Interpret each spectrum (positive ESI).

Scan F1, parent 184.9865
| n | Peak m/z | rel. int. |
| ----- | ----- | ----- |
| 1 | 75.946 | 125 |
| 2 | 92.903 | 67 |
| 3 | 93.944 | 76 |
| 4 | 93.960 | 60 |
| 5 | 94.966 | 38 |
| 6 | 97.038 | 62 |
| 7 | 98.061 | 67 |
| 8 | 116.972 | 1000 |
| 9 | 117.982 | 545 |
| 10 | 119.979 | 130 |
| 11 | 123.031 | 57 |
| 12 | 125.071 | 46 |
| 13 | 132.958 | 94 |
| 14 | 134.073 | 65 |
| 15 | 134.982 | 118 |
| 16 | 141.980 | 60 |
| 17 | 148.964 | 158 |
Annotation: Likely inorganic or metal-containing ion. This scan alone may not settle the call. Confidence 0.78. Observed at 6.1 min.

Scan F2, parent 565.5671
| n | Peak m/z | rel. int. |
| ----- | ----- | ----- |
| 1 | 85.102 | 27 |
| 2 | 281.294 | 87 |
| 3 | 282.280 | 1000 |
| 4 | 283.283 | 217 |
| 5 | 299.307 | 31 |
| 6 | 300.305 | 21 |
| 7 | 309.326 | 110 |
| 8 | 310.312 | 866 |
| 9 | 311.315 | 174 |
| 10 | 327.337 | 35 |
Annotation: Likely N-[2-(hexadecanoylamino)ethyl]octadecanamide, CCCCCCCCCCCCCCCCCC(=O)NCCNC(=O)CCCCCCCCCCCCCCC or a close isomer (C36H72N2O2, [M+H]+). Likely class: Fatty Acyls. Confidence 0.73. Observed at 5.8 min.
Chance of each structure for C36H72N2O2 [M+H]+: N-[2-(hexadecanoylamino)ethyl]octadecanamide, CCCCCCCCCCCCCCCCCC(=O)NCCNC(=O)CCCCCCCCCCCCCCC 73%; something else 27%
Assigned peaks: 310.312 = C20H40NO+; 309.326 = C20H41N2+; 282.280 = C18H36NO+; 281.294 = C18H37N2+

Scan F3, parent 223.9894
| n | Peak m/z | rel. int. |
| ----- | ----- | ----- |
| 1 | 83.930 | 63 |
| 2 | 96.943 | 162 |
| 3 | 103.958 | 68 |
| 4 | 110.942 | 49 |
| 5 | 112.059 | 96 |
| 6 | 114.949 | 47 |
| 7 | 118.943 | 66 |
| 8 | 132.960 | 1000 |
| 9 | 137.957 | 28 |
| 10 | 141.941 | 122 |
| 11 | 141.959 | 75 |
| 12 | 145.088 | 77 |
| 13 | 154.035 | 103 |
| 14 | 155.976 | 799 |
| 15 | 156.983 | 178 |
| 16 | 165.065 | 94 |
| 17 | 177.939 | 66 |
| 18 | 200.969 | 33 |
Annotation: Likely inorganic or metal-containing ion. This scan alone may not settle the call. Confidence 0.78. Observed at 6.1 min.

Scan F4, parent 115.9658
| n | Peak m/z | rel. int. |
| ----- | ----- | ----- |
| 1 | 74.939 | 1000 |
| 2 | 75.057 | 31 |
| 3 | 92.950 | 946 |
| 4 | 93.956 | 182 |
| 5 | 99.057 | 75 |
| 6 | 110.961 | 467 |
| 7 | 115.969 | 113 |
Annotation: Likely inorganic or metal-containing ion. Confidence 0.80. Observed at 6.1 min.

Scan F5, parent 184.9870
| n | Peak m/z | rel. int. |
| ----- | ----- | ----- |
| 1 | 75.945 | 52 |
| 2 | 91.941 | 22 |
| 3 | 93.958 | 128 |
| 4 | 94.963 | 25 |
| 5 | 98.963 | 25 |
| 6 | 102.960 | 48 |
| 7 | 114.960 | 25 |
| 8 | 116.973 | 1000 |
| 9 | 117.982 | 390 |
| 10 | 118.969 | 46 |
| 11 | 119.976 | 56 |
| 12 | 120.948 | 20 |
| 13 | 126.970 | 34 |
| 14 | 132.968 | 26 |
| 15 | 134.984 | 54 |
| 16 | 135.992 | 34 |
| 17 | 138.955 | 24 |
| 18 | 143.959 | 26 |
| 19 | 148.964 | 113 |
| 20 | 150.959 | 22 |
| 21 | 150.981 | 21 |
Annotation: Likely inorganic or metal-containing ion. Confidence 0.80. Observed at 6.2 min.

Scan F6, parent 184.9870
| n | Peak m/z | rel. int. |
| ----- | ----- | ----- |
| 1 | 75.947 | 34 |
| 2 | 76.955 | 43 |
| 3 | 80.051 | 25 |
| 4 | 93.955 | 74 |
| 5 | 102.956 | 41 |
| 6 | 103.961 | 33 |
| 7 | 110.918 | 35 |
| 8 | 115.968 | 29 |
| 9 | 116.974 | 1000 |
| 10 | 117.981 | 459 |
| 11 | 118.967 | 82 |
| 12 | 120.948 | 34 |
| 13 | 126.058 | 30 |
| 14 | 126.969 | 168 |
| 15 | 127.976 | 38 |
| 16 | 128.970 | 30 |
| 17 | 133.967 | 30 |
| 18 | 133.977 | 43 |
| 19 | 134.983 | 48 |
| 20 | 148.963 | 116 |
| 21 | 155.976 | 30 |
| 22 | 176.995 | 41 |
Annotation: Likely inorganic or metal-containing ion. This scan alone may not settle the call. Confidence 0.78. Observed at 6.1 min.

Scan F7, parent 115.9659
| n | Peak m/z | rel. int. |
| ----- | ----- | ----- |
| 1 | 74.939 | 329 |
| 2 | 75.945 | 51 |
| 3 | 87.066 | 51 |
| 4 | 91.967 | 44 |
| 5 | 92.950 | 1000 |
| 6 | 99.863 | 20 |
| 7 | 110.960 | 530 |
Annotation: Likely inorganic or metal-containing ion. Confidence 0.80. Observed at 6.1 min.

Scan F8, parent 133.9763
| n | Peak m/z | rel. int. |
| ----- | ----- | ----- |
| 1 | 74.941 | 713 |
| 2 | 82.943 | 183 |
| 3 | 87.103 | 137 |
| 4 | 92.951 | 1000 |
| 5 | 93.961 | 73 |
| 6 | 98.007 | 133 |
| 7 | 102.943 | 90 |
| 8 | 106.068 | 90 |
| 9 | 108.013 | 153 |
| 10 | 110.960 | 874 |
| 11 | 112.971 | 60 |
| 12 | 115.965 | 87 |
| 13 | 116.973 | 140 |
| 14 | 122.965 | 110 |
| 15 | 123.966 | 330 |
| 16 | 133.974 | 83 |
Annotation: Likely inorganic or metal-containing ion. Confidence 0.80. Observed at 6.1 min.

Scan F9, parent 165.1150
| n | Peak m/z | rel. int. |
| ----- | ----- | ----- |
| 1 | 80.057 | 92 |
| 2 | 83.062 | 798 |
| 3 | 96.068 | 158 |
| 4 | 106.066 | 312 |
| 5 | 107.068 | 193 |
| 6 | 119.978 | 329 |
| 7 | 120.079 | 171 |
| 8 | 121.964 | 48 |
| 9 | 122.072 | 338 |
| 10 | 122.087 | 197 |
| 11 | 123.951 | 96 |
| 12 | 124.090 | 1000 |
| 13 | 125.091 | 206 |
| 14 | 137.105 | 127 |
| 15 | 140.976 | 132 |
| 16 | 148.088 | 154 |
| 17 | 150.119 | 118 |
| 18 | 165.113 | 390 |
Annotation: Best ion formula, uncertain: C8H13N4+. This scan alone may not settle the call. Much of the strong signal is not assigned to this ion. Observed at 6.1 min.

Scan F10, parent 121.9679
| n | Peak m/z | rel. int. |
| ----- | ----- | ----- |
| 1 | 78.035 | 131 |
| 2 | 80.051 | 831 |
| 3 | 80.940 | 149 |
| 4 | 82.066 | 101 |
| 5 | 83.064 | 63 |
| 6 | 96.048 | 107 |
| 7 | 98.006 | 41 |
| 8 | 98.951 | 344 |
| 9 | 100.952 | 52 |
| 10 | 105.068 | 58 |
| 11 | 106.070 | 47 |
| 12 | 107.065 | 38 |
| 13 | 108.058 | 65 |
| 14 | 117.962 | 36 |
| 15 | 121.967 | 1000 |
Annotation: Likely iron adduct ion: FeC4H4N+. This scan alone may not settle the call. Confidence 0.94. Observed at 5.9 min.

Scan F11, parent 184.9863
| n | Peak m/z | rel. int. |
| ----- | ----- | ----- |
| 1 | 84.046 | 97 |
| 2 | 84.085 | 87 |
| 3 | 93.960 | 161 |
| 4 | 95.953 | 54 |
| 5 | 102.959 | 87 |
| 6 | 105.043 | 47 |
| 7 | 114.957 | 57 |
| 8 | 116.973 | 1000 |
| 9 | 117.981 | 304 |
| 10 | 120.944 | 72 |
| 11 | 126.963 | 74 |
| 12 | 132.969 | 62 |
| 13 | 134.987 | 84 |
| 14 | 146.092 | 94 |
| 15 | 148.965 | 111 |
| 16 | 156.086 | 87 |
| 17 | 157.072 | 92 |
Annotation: Likely inorganic or metal-containing ion. This scan alone may not settle the call. Confidence 0.78. Observed at 5.7 min.

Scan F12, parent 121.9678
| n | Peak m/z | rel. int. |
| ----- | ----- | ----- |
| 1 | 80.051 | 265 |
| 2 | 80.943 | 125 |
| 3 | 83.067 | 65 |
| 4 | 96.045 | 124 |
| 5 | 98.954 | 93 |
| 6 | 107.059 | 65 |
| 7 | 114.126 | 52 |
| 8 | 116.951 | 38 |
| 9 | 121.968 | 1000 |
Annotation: Likely iron adduct ion: FeC4H4N+. This scan alone may not settle the call. Confidence 0.94. Observed at 5.9 min.

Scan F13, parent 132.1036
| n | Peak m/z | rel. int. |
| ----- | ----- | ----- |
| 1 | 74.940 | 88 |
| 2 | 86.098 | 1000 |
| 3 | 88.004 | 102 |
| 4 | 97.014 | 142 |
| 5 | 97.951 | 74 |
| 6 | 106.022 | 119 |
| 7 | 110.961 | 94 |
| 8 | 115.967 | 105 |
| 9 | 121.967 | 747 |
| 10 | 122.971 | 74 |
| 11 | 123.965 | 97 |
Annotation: Likely formula C6H13NO2 ([M+H]+, ion C6H14NO2+). Much of the strong signal is not assigned to this ion. Observed at 5.8 min.

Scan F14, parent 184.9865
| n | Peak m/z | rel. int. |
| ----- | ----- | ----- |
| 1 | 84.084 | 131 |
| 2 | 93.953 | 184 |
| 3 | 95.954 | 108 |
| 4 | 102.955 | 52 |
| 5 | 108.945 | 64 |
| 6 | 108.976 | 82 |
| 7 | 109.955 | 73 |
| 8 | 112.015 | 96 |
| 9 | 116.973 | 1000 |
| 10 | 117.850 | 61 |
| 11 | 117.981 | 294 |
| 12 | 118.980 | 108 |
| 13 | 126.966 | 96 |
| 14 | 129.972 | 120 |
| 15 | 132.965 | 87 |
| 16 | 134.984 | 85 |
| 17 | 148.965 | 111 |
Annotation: Likely inorganic or metal-containing ion. This scan alone may not settle the call. Confidence 0.78. Observed at 6.0 min.

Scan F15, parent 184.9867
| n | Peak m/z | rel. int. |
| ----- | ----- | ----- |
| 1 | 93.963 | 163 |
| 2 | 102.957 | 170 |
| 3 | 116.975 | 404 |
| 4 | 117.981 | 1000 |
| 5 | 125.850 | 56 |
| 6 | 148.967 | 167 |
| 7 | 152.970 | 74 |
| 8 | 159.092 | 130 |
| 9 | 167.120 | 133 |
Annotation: Likely inorganic or metal-containing ion. This scan alone may not settle the call. Confidence 0.78. Observed at 5.8 min.

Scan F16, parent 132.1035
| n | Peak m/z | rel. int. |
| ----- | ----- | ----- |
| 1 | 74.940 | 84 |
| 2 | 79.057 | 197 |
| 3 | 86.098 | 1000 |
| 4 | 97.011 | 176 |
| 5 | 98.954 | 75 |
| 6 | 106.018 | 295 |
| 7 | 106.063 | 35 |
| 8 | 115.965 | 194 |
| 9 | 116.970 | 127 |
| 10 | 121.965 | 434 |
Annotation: Best ion formula, uncertain: C6H14NO2+. This scan alone may not settle the call. Much of the strong signal is not assigned to this ion. Observed at 5.7 min.

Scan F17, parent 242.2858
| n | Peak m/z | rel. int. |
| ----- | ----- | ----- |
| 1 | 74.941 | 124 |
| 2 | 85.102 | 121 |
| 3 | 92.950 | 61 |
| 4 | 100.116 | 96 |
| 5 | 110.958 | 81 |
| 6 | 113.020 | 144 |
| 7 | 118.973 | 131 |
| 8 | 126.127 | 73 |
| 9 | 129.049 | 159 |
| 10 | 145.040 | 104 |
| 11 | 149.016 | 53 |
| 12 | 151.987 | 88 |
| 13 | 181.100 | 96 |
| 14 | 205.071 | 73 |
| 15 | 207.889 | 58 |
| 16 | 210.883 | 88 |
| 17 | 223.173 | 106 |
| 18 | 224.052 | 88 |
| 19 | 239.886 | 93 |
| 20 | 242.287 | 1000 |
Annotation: Best ion formula, uncertain: C16H36N+. This scan alone may not settle the call. Observed at 6.1 min.

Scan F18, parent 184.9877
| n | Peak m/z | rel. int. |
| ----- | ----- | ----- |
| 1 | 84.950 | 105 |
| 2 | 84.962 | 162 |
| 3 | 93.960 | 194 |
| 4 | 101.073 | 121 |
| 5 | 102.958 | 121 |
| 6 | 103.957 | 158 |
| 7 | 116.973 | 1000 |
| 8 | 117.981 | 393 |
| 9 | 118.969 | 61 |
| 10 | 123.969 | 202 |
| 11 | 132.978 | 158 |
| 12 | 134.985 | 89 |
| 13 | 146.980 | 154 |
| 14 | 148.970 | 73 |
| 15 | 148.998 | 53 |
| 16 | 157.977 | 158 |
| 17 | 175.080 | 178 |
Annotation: Likely inorganic or metal-containing ion. This scan alone may not settle the call. Confidence 0.75. Observed at 5.9 min.

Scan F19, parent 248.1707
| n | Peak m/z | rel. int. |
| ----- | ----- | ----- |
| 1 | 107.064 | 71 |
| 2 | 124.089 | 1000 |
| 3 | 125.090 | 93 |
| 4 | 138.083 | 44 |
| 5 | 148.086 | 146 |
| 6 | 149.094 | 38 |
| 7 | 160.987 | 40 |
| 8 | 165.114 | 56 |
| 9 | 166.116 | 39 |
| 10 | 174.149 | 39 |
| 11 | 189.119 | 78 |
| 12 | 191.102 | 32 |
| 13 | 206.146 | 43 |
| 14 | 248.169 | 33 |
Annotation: Best ion formula, uncertain: C12H19N6+. What was isolated is the M+1 isotope of that ion. Observed at 6.0 min.

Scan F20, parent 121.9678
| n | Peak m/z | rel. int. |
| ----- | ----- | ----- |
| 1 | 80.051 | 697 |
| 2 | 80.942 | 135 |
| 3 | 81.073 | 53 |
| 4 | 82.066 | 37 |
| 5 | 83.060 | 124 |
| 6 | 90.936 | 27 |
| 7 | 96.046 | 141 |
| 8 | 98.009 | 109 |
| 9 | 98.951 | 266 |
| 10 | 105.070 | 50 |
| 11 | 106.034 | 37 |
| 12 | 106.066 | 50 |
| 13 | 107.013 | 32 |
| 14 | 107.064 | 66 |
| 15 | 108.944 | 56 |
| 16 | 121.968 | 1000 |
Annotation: Likely iron adduct ion: FeC4H4N+. This scan alone may not settle the call. Confidence 0.94. Observed at 5.9 min.

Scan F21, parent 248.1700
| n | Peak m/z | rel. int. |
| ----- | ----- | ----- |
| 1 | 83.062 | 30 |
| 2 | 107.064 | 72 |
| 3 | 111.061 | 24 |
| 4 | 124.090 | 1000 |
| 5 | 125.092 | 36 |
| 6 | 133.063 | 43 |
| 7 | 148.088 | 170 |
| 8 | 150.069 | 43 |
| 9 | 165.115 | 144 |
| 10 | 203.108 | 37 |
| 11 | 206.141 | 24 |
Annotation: Ion formula C12H19N6+; adduct and structure open. What was isolated is the M+1 isotope of that ion. Observed at 6.0 min.

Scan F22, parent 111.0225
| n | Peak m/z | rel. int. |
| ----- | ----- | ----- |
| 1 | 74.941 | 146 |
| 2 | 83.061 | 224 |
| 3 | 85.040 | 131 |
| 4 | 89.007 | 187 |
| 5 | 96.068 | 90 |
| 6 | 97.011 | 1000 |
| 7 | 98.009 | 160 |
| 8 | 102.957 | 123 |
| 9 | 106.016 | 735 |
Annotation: No confident formula. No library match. Observed at 6.0 min.

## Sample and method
Instrument: maXis
Run type: blank
Project: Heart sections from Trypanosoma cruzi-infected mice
